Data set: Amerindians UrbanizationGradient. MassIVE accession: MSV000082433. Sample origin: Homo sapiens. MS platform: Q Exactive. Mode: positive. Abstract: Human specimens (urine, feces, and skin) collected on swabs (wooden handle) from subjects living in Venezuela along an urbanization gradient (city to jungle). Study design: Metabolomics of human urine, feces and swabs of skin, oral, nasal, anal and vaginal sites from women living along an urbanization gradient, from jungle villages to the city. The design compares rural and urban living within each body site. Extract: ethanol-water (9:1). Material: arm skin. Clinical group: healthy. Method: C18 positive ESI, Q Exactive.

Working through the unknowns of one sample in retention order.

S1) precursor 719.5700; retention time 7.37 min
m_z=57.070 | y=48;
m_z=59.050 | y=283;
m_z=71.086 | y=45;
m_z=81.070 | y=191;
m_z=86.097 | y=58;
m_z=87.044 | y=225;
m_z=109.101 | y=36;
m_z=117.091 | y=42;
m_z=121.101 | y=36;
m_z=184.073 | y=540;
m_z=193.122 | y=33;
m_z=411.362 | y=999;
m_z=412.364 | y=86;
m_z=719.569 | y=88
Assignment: Likely formula C39H79N2O7P ([M+H]+, ion C39H80N2O7P+). A better scan would help confirm this.

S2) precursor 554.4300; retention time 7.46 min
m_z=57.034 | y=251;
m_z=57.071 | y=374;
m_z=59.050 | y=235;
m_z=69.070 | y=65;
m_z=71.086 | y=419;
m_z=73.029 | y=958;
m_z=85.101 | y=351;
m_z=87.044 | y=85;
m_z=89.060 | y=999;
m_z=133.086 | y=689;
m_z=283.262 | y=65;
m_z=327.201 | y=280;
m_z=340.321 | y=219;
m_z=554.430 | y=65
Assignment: Ion formula probably C28H60NO9+. A better scan would help confirm this.
Possible structures for C28H56O9 [M+NH4]+ (probability): 14% CCCCCCCCCCCCCC(=O)OCCOCCOCCOCCOCCOCCOCCO; 86% other

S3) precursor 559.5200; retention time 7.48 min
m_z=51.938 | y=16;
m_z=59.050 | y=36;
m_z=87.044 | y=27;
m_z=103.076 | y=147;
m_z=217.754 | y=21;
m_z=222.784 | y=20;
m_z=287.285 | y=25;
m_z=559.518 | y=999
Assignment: Likely formula C34H68N2O2 ([M+Na]+, ion C34H68N2NaO2+). Another ion of the same compound would help confirm this.

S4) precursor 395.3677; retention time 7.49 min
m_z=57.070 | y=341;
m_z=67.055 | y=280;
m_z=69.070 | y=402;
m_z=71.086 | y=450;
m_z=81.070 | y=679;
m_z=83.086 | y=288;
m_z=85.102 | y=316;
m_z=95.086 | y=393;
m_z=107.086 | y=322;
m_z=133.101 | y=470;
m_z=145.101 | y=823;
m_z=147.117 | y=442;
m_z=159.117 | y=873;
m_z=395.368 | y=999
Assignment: Likely formula C29H50O2 ([M+H-2H2O]+, ion C29H47+). Likely class: Steroids and steroid derivatives.

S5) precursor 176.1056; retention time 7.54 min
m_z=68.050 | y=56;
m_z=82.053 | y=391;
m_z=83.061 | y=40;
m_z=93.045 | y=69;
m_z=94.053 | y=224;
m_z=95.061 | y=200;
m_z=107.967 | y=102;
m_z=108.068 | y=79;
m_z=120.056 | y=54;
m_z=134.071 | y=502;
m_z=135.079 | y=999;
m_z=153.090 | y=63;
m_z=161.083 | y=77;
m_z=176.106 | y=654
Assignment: Ion formula probably C9H15NNaO+. Another ion of the same compound would help confirm this.

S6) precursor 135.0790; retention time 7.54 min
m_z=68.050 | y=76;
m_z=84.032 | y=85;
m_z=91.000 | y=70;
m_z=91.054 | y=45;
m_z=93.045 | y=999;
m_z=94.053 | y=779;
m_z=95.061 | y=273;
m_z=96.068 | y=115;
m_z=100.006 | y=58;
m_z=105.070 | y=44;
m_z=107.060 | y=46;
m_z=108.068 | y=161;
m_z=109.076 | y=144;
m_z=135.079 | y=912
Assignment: Losses from the precursor: HCN to 108.068. Small ions: 95.061 C5H7N2+, 93.045 C5H5N2+, 68.050 C4H6N+.

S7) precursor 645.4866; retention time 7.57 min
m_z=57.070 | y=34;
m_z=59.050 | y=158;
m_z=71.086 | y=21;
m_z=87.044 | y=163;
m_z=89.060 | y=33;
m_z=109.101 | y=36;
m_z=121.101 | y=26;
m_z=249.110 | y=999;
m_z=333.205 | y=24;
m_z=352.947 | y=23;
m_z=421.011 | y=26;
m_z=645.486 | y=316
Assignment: Ion formula probably C41H66NaO4+. Another ion of the same compound would help confirm this.

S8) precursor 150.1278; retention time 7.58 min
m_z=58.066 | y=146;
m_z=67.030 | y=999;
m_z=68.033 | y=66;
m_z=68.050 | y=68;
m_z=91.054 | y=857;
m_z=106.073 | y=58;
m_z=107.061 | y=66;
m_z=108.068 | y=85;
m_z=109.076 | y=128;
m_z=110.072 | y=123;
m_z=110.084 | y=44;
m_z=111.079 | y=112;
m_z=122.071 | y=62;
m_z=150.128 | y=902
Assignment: Composition C10H16N+; not identified further.
